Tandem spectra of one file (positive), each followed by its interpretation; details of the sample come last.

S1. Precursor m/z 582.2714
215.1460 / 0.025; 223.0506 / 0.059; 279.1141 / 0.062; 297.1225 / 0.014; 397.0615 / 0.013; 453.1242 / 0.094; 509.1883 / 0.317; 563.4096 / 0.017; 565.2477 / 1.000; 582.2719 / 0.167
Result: Ion formula probably C29H46NO7P2+. Elutes at 3.6 min.
Peak formulas, by exact mass: 453.1242 C21H27O7P2+ (loss of C8H19N) | 509.1883 C25H35O7P2+ (loss of C4H11N) | 565.2477 C29H43O7P2+ (loss of NH3) | 582.2719 C29H46NO7P2+ precursor

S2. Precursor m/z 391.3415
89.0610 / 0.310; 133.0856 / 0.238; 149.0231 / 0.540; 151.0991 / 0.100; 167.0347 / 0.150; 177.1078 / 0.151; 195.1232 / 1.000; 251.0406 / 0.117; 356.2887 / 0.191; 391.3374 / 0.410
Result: Ion formula probably C22H47O5+. A better scan would help confirm this. Elutes at 2.7 min.

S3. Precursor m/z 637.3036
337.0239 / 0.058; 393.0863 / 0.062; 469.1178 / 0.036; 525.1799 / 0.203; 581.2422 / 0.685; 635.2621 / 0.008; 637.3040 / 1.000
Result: Ion formula probably C33H51O8P2+. This ion alone may not settle the call. Elutes at 2.7 min.
Peak formulas, by exact mass: 393.0863 C15H23O8P2+ | 469.1178 C21H27O8P2+ (loss of C12H24) | 525.1799 C25H35O8P2+ (loss of C8H16) | 581.2422 C29H43O8P2+ (loss of C4H8) | 637.3040 C33H51O8P2+ precursor

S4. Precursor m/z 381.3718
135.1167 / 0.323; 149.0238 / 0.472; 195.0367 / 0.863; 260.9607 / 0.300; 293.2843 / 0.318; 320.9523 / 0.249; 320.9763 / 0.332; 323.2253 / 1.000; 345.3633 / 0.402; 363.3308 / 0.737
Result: Low-mass fragments fit 135.1167 C10H15+. Elutes at 3.3 min.

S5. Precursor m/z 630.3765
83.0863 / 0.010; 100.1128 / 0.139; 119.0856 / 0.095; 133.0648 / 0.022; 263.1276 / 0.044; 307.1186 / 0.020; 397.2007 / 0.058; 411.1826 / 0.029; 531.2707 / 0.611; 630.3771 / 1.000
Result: Low-mass fragments fit 119.0856 C9H11+, 100.1128 C6H14N+. Formula candidates: C39H52NO6+ (score 0.20, explains 100%). Elutes at 2.9 min.

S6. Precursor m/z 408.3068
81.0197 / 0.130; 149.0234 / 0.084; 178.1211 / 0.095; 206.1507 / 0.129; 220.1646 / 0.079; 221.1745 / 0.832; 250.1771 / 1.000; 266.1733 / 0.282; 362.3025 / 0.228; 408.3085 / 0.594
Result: Ion formula probably C24H42NO4+. A better scan would help confirm this. Elutes at 3.4 min.

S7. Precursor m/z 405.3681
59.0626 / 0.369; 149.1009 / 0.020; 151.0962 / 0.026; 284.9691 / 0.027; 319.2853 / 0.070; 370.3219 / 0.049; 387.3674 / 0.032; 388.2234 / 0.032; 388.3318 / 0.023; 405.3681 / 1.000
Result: Ion formula probably C22H49N2O4+. This ion alone may not settle the call. Elutes at 2.9 min.

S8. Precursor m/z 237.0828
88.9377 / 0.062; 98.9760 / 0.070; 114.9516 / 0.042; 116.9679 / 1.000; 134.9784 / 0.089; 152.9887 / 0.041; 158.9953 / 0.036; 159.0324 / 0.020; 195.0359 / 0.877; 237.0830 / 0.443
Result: Likely calcium adduct ion: CaC8H21O3S+. Elutes at 3.6 min.

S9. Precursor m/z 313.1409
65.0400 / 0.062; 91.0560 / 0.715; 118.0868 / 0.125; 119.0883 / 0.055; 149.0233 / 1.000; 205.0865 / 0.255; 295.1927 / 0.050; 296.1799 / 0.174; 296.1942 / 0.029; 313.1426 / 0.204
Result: [M+H]+ of C19H20O4; probably Benzyl butyl phthalate, CCCCOC(=O)c1ccccc1C(=O)OCc1ccccc1 or a near isomer. A better scan would help confirm this. Elutes at 3.5 min.
Chance of each structure for C19H20O4 [M+H]+: Benzyl butyl phthalate, CCCCOC(=O)c1ccccc1C(=O)OCc1ccccc1 (76%) | other (24%)
Peak formulas, by exact mass: 149.0233 C8H5O3+ (loss of C11H16O) | 205.0865 C12H13O3+ (loss of C7H8O) | 313.1426 C19H21O4+ precursor

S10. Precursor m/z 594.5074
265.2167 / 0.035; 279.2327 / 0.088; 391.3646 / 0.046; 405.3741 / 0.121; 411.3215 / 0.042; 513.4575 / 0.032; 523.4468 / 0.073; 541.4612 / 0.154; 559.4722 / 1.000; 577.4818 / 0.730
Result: Ion C36H68NO5+, likely [M+NH4]+ of C36H64O5; structure open. Elutes at 3.3 min.
Peak formulas, by exact mass: 279.2327 C18H31O2+ | 405.3741 C27H49O2+ (loss of C9H19NO3) | 541.4612 C36H61O3+ (loss of 2 H2O + NH3) | 559.4722 C36H63O4+ (loss of H2O + NH3) | 577.4818 C36H65O5+ (loss of NH3)

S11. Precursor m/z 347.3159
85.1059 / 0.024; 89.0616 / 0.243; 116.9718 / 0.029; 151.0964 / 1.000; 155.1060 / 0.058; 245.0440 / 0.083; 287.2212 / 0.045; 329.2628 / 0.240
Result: Ion C20H43O4+, likely [M+H]+ of C20H42O4; structure open. A better scan would help confirm this. Elutes at 2.8 min.
Chance of each structure for C20H42O4 [M+H]+: 2-[2-(2-tetradecoxyethoxy)ethoxy]ethanol, CCCCCCCCCCCCCCOCCOCCOCCO (30%) | 2-[2-(2-tetradecan-2-yloxyethoxy)ethoxy]ethanol, CCCCCCCCCCCCC(C)OCCOCCOCCO (7%) | 2-[2-(2-tetradecan-7-yloxyethoxy)ethoxy]ethanol, CCCCCCCC(CCCCCC)OCCOCCOCCO (5%) | 2-[2-(2-tetradecan-5-yloxyethoxy)ethoxy]ethanol, CCCCCCCCCC(CCCC)OCCOCCOCCO (4%) | other (54%)
Peak formulas, by exact mass: 151.0964 C6H15O4+ (loss of C14H28) | 155.1060 C9H15O2+ (loss of C11H28O2)

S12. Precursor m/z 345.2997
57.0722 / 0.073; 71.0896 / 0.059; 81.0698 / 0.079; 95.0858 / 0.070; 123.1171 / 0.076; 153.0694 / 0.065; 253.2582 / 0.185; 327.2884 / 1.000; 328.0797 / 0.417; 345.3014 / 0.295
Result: Ion C20H41O4+, likely [M+H]+ of C20H40O4; structure open. A better scan would help confirm this. Elutes at 3.4 min.
Peak formulas, by exact mass: 81.0698 C6H9+ | 95.0858 C7H11+ | 123.1171 C9H15+ | 327.2884 C20H39O3+ (loss of H2O) | 345.3014 C20H41O4+ precursor

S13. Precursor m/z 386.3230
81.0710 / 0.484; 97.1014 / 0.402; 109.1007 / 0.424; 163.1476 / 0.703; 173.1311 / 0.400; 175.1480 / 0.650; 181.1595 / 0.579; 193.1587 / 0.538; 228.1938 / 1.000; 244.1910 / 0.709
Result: Ion formula probably C22H44NO4+. A better scan would help confirm this. Elutes at 3.4 min.
Peak formulas, by exact mass: 81.0710 C6H9+ | 97.1014 C7H13+ | 109.1007 C8H13+ | 163.1476 C12H19+ | 175.1480 C13H19+ | 181.1595 C12H21O+ | 193.1587 C13H21O+ (loss of C9H23NO3) | 244.1910 C13H26NO3+ (loss of C9H18O)

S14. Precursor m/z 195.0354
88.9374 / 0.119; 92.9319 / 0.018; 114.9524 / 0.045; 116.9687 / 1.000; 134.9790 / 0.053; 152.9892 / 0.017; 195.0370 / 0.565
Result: Reads as inorganic or metal-containing ion. Elutes at 3.2 min.

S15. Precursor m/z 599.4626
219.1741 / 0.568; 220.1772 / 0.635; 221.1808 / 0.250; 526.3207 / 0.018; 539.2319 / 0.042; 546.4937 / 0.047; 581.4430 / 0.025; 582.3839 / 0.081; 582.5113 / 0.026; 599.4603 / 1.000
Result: Ion formula probably C36H64NaO5+. This ion alone may not settle the call. Elutes at 3.3 min.

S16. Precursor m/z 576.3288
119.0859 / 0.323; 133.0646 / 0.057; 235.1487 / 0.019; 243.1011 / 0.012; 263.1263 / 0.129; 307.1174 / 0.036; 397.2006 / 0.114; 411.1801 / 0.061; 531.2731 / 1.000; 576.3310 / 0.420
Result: Precursor loses C2H7N to 531.2731. Low-mass fragments fit 119.0859 C9H11+. Formula candidates: C35H46NO6+ (score 0.23, explains 100%); C28H51NO9P+ (score 0.12, explains 100%). Elutes at 2.9 min.

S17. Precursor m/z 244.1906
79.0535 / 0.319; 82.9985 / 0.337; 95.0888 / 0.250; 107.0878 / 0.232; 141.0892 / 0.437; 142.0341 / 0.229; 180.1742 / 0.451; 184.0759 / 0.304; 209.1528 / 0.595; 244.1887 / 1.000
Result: No annotation. Elutes at 3.1 min.

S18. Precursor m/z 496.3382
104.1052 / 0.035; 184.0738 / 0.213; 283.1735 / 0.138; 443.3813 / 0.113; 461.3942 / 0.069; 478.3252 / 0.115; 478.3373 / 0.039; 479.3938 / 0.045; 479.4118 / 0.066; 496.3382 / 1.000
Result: Composition C24H51NO7P+; not identified further. Elutes at 3.2 min.

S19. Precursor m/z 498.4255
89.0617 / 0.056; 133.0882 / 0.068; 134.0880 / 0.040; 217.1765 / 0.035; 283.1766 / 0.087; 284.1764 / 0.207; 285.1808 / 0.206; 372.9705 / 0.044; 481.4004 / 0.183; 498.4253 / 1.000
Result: Ion formula probably C26H58NO7+. What was isolated is the M+2 isotope of that ion. Elutes at 2.6 min.

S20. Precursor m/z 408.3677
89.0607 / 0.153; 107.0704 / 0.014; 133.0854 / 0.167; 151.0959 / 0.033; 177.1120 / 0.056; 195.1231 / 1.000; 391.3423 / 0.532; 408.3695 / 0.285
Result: [M+NH4]+ of C22H46O5; a weak lead is 2-[2-[2-(2-tetradecoxyethoxy)ethoxy]ethoxy]ethanol, CCCCCCCCCCCCCCOCCOCCOCCOCCO or something close to it. Elutes at 2.7 min.
Chance of each structure for C22H46O5 [M+NH4]+: 2-[2-[2-(2-tetradecoxyethoxy)ethoxy]ethoxy]ethanol, CCCCCCCCCCCCCCOCCOCCOCCOCCO (51%) | other (49%)
Peak formulas, by exact mass: 195.1231 C8H19O5+ | 391.3423 C22H47O5+ (loss of NH3) | 408.3695 C22H50NO5+ precursor

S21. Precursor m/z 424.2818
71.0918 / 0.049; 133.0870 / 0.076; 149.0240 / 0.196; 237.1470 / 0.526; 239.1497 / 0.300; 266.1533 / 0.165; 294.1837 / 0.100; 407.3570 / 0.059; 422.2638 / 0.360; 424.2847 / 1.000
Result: Formula candidates: C20H43NO6P+ (score 0.16, explains 64%). Elutes at 3.1 min.

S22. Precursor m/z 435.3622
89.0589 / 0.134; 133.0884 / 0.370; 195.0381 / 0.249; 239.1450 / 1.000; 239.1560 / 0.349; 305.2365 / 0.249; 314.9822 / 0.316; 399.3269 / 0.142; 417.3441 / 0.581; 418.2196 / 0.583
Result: Ion formula probably C24H51O6+. A better scan would help confirm this. Elutes at 2.6 min.

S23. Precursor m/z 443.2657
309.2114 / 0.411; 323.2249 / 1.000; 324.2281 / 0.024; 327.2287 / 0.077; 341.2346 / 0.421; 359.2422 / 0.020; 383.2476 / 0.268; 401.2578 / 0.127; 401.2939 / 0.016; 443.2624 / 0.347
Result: Precursor loses C2H2O to 401.2578, C2H4O2 to 383.2476. Formula candidates: C20H45O6P2+ (score 0.15, explains 97%). Elutes at 3.3 min.

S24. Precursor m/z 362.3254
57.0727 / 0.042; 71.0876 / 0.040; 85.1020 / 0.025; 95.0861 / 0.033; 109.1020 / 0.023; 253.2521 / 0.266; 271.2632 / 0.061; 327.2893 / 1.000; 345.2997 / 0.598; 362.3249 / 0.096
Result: Probably MG 17:0, C20H40O4, as [M+NH4]+. Elutes at 3.3 min.
Peak formulas, by exact mass: 253.2521 C17H33O+ (loss of C3H11NO3) | 271.2632 C17H35O2+ (loss of C3H9NO2) | 327.2893 C20H39O3+ (loss of H2O + NH3) | 345.2997 C20H41O4+ (loss of NH3) | 362.3249 C20H44NO4+ precursor

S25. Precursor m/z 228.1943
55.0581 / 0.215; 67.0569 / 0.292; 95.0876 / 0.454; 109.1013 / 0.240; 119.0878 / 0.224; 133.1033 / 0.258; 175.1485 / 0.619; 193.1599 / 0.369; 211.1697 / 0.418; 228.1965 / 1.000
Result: Composition C13H26NO2+; not identified further. A better scan would help confirm this. Elutes at 3.1 min.

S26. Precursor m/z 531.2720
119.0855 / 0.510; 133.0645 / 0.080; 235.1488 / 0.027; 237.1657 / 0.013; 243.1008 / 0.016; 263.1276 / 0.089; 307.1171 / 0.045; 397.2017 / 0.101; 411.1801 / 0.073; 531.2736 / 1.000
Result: Low-mass fragments fit 119.0855 C9H11+. Formula candidates: C33H39O6+ (score 0.41, explains 92%); C30H43O6S+ (score 0.10, explains 98%). Elutes at 2.9 min.

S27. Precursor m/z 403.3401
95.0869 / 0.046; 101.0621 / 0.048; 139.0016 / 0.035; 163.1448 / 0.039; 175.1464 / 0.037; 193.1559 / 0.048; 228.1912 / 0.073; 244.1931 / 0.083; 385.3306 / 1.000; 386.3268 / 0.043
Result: Ion C23H47O5+, likely [M+H]+ of C23H46O5; structure open. A better scan would help confirm this. Elutes at 3.6 min.
Chance of each structure for C23H46O5 [M+H]+: [3-hydroxy-2,2-bis(hydroxymethyl)propyl] octadecanoate, CCCCCCCCCCCCCCCCCC(=O)OCC(CO)(CO)CO (31%) | [2-hydroxy-3-(2-hydroxyethoxy)propyl] octadecanoate, CCCCCCCCCCCCCCCCCC(=O)OCC(O)COCCO (6%) | CC(CCC(C(=O)OCC(CO)(CO)CO)C(C)CC(C)(C)C)CC(C)(C)C (6%) | CC(C)CCCCCCCCCCCCCCC(=O)OCC(CO)(CO)CO (4%) | other (53%)
Peak formulas, by exact mass: 385.3306 C23H45O4+ (loss of H2O)

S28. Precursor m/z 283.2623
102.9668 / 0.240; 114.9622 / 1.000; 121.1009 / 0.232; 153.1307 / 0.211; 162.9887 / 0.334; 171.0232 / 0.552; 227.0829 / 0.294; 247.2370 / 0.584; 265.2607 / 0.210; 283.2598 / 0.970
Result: No confident match or formula. Elutes at 3.2 min.

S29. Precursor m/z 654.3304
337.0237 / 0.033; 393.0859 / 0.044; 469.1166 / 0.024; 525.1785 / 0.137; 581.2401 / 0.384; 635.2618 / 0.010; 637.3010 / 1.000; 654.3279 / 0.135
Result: Ion formula probably C33H54NO8P2+. Elutes at 2.6 min.

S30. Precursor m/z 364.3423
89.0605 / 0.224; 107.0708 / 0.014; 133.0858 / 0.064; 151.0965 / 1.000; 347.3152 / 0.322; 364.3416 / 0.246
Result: [M+NH4]+ of C20H42O4; probably 2-[2-(2-tetradecoxyethoxy)ethoxy]ethanol, CCCCCCCCCCCCCCOCCOCCOCCO or a near isomer. Elutes at 2.8 min.
Chance of each structure for C20H42O4 [M+NH4]+: 2-[2-(2-tetradecoxyethoxy)ethoxy]ethanol, CCCCCCCCCCCCCCOCCOCCOCCO (72%) | other (28%)
Peak formulas, by exact mass: 151.0965 C6H15O4+ | 347.3152 C20H43O4+ (loss of NH3) | 364.3416 C20H46NO4+ precursor

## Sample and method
Sample origin: Homo sapiens
Sample: treatment: before aromatase inhibitor therapy; method: positive mode; time: baseline; clinical group: no significant arthralgia, stayed on therapy; material: serum
Dataset: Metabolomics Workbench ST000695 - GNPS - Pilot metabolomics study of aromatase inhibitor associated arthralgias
